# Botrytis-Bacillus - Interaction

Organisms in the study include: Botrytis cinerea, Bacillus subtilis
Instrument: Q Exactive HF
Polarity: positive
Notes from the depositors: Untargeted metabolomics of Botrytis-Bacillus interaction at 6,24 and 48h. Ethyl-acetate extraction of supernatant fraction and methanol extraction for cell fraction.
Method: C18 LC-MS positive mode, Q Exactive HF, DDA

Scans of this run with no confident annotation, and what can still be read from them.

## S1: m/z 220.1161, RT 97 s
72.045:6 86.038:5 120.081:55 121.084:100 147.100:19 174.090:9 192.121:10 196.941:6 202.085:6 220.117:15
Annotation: Composition C12H15N2O2+; not identified further. The selected precursor is its M+1 isotope peak.

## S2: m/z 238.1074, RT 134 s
54.907:4 58.050:5 120.081:28[C8H10N+] 124.077:5[C7H10NO+] 125.060:10[C7H9O2+] 134.060:21[C8H8NO+] 136.075:7[C8H10NO+] 152.071:100[C8H10NO2+] 174.091:9[C11H12NO+] 176.071:7[C10H10NO2+] 192.102:17[C11H14NO2+] 196.933:6 202.085:5 220.097:16[C12H14NO3+]
Annotation: Likely formula C12H15NO4 ([M+H]+, ion C12H16NO4+). Confidence 0.75.

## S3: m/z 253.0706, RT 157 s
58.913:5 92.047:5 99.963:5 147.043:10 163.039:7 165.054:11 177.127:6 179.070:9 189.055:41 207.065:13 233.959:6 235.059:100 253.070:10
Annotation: Composition C12H13O6+; not identified further. This ion alone may not settle the call.

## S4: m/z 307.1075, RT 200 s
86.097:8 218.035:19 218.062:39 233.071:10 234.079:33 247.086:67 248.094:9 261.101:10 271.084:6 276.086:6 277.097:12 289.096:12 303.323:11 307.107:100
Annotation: Precursor loses CH2O to 277.097, C2H4O2 to 247.086. Fragments with one fitting formula: 86.097 C5H12N+. No formula scored well. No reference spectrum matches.

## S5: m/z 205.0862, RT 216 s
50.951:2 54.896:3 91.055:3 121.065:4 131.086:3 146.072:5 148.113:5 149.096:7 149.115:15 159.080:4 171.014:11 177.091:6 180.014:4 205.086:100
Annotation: Ion formula probably C12H13O3+. This scan alone may not settle the call.

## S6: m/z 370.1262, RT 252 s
72.052:4 81.924:4 219.016:29 219.042:12[C13H8NaO2+] 254.024:5 300.672:5 303.334:6 370.126:100[C18H21NNaO6+ (precursor)]
Annotation: Likely formula C18H21NO6 ([M+Na]+, ion C18H21NNaO6+). This ion alone may not settle the call. Confidence 0.73.

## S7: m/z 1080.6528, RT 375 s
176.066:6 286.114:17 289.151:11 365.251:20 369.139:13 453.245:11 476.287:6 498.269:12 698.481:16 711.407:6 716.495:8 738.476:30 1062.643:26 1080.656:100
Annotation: Precursor loses H2O to 1062.643. No formula scored well. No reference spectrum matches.
